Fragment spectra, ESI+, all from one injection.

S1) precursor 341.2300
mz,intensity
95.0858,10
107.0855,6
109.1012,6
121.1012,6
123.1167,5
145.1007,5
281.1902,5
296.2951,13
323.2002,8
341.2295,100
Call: Likely formula C17H34O5 ([M+Na]+, ion C17H34NaO5+). Another ion of the same compound would help confirm this. Retention time: 642 s.
Peak formulas, by exact mass: 341.2295 = C17H34NaO5+ (precursor); 145.1007 = C11H13+; 123.1167 = C9H15+; 121.1012 = C9H13+; 109.1012 = C8H13+; 107.0855 = C8H11+; 95.0858 = C7H11+

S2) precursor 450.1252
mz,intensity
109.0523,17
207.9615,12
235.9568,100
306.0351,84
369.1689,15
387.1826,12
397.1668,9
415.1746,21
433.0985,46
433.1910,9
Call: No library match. Ranked ion formulas (unconfirmed): C21H25ClN3O4S+ (score 0.60, explains 75%); C22H25KN3O3S+ (score 0.10, explains 70%). If right, neutral C21H24ClN3O4S, [M+H]+. If C21H25ClN3O4S+: assigned ions: 433.0985 C21H22ClN2O4S+, 306.0351 C15H13ClNO2S+, 109.0523 C3H10ClN2+. Neutral losses: NH3 to 433.0985. Retention time: 356 s.

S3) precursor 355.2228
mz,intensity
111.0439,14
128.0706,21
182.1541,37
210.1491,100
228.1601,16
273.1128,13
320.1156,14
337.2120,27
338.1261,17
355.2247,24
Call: Ion formula C18H31N2O5+; adduct and structure open. A better scan would help confirm this. Retention time: 241 s.
Peak formulas, by exact mass: 355.2247 = C18H31N2O5+ (precursor); 337.2120 = C18H29N2O4+ (H2O lost); 228.1601 = C12H22NO3+; 210.1491 = C12H20NO2+; 182.1541 = C11H20NO+; 128.0706 = C6H10NO2+; 111.0439 = C6H7O2+
Ranked candidates: O=C(O)CCCCC(=O)NCCCCCCNC(=O)CCCCC(=O)O as [M+H-H2O]+, p=15%; O=C1CCCCC(=O)OC(=O)CCCCC(=O)NCCCCCCN1 as [M+H]+ (in silico), p=4%; not listed, p=81%

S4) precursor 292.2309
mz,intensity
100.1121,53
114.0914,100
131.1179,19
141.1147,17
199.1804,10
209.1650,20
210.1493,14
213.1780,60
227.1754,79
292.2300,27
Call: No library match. No formula scored well. Fragments with one fitting formula: 100.1121 C6H14N+. Retention time: 233 s.

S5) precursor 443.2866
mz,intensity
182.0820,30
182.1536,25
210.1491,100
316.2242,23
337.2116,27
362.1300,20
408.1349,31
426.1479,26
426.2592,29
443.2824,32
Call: Likely formula C21H38N4O6 ([M+H]+, ion C21H39N4O6+). Retention time: 226 s.
Peak formulas, by exact mass: 443.2824 = C21H39N4O6+ (precursor); 426.2592 = C21H36N3O6+ (NH3 lost); 337.2116 = C18H29N2O4+; 316.2242 = C15H30N3O4+; 210.1491 = C12H20NO2+; 182.1536 = C11H20NO+; 182.0820 = C9H12NO3+

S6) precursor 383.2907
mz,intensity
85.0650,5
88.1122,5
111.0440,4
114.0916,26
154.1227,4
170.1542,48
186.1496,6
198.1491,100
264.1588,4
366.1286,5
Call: Likely formula C21H38N2O4 ([M+H]+, ion C21H39N2O4+). Retention time: 556 s.
Peak formulas, by exact mass: 198.1491 = C11H20NO2+; 186.1496 = C10H20NO2+; 170.1542 = C10H20NO+; 114.0916 = C6H12NO+; 88.1122 = C5H14N+; 85.0650 = C5H9O+

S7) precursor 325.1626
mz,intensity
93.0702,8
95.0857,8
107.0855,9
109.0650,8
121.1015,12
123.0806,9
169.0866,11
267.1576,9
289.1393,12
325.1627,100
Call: Likely formula C15H26O6 ([M+Na]+, ion C15H26NaO6+). Another ion of the same compound would help confirm this. Retention time: 525 s.
Peak formulas, by exact mass: 325.1627 = C15H26NaO6+ (precursor); 267.1576 = C13H24NaO4+ (C2H2O2 lost); 169.0866 = C9H13O3+; 123.0806 = C8H11O+; 121.1015 = C9H13+; 109.0650 = C7H9O+; 107.0855 = C8H11+; 95.0857 = C7H11+; 93.0702 = C7H9+

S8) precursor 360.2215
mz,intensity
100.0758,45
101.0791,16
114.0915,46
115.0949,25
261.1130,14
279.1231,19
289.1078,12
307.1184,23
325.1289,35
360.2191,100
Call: Best ion formula, uncertain: C17H31N2O6+. The selected precursor is its M+1 isotope peak. Retention time: 247 s.

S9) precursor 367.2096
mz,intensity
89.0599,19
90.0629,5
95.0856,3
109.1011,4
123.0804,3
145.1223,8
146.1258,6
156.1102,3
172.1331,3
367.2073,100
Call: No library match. No formula scored well. Fragments with one fitting formula: 172.1331 C9H18NO2+, 145.1223 C8H17O2+, 123.0804 C8H11O+, 109.1011 C8H13+, 95.0856 C7H11+, 89.0599 C4H9O2+. Retention time: 580 s.

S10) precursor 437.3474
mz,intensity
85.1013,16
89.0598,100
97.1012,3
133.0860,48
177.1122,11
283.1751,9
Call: Tentatively CCCCCCCCCCCOCCOCCOCCOCCOCCOCCO or a related isomer (C23H48O7, [M+H]+). Retention time: 644 s.
Peak formulas, by exact mass: 283.1751 = C12H27O7+; 177.1122 = C8H17O4+; 133.0860 = C6H13O3+; 89.0598 = C4H9O2+; 85.1013 = C6H13+
Ranked candidates for C23H48O7 [M+H]+: CCCCCCCCCCCOCCOCCOCCOCCOCCOCCO, p=58%; not listed, p=42%

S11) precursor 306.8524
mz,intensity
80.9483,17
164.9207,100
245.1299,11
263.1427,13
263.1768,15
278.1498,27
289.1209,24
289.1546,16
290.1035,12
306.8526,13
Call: Reads as inorganic or metal-containing ion. A better scan would help confirm this. Retention time: 41 s.

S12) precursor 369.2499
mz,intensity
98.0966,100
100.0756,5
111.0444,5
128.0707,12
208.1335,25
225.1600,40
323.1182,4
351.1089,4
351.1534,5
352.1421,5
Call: Best ion formula, uncertain: C18H33N4O4+. Retention time: 208 s.
Peak formulas, by exact mass: 225.1600 = C12H21N2O2+; 208.1335 = C12H18NO2+; 128.0707 = C6H10NO2+; 111.0444 = C6H7O2+; 100.0756 = C5H10NO+; 98.0966 = C6H12N+
Ranked candidates for C18H32N4O4 [M+H]+: NC(=O)CCCCC(=O)NC1(NC(=O)CCCCC(N)=O)CCCCC1 (in silico), p=14%; not listed, p=86%

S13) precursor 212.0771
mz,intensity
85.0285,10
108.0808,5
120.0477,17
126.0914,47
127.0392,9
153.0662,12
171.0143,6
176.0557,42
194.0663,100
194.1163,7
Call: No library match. No formula scored well. Neutral losses: H2O to 194.0663, 2 H2O to 176.0557. Retention time: 53 s.

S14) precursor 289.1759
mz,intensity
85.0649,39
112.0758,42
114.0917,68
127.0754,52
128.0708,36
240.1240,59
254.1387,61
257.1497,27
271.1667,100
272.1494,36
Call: Ion formula C13H25N2O5+; adduct and structure open. Retention time: 176 s.
Peak formulas, by exact mass: 272.1494 = C13H22NO5+ (NH3 lost); 257.1497 = C12H21N2O4+ (CH4O lost); 254.1387 = C13H20NO4+ (H2O + NH3 lost); 240.1240 = C12H18NO4+ (CH7NO lost); 128.0708 = C6H10NO2+; 127.0754 = C7H11O2+; 114.0917 = C6H12NO+; 112.0758 = C6H10NO+; 85.0649 = C5H9O+

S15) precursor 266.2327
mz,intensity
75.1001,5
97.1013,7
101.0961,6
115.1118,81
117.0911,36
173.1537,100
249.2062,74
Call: Likely Tri(propylene glycol) butyl ether, CCCCOCC(C)OCC(C)OCC(C)O (C13H28O4, [M+NH4]+). Retention time: 495 s.
Peak formulas, by exact mass: 249.2062 = C13H29O4+ (NH3 lost); 173.1537 = C10H21O2+ (*C(C)COC(C)COCCCC); 117.0911 = C6H13O2+ (*CC(C)OCC(C)O); 115.1118 = C7H15O+ (*C(C)COCCCC); 101.0961 = C6H13O+; 97.1013 = C7H13+
Ranked candidates for C13H28O4 [M+NH4]+: Tri(propylene glycol) butyl ether, CCCCOCC(C)OCC(C)OCC(C)O, p=71%; 3-[3-(3-butoxypropoxy)propoxy]propan-1-ol, CCCCOCCCOCCCOCCCO, p=8%; not listed, p=21%

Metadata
Source given for the study: environmental samples
Acquired on: Q Exactive
Sample: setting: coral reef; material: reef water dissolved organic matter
Data set: Moorea2021 Diel PearlJam Recharge
Repository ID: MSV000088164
